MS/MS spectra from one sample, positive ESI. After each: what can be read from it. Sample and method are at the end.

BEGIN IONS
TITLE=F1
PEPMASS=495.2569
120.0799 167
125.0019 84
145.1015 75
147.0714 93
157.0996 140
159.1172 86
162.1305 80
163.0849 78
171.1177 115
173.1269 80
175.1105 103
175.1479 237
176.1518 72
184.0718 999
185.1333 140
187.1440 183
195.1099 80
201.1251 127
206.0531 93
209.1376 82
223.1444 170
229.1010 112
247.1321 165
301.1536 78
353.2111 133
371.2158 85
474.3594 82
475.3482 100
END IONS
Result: Small ions: 157.0996 C12H13+, 120.0799 C8H10N+. Often a marker: 120.0799 (phenylalanine immonium); isomers are possible. No formula scored well. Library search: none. It comes off at 252 s.

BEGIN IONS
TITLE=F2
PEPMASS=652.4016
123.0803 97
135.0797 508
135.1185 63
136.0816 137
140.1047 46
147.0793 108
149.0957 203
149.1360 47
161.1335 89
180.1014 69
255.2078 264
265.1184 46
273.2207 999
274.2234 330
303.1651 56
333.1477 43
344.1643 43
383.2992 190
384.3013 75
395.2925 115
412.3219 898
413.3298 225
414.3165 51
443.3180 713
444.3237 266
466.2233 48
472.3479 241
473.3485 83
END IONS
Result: Tentative composition C35H58NO10+. It comes off at 255 s.
Peaks: 414.3165 C23H44NO5+; 395.2925 C27H39O2+; 344.1643 C23H22NO2+; 333.1477 C22H21O3+; 273.2207 C19H29O+; 255.2078 C19H27+; 180.1014 C10H14NO2+; 149.0957 C10H13O+; 147.0793 C10H11O+; 135.0797 C9H11O+; 123.0803 C8H11O+

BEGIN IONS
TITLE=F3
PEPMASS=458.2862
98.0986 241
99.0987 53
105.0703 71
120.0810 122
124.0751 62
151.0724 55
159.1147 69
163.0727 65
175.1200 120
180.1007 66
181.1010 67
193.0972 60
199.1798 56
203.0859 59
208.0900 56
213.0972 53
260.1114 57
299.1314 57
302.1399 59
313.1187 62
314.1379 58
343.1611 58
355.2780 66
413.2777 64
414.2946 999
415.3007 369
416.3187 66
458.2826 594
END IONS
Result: Mass differences fit CO2 to 414.2946. Small ions: 120.0810 C8H10N+. No formula scored well. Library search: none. It comes off at 254 s.

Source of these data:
The study covers: Homo sapiens, Bacteria
Mass spectrometer: Orbitrap Fusion
Preparation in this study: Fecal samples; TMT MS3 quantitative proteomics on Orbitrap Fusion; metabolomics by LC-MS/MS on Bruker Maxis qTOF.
Dataset: UC Severity Multiomics MSV000082094
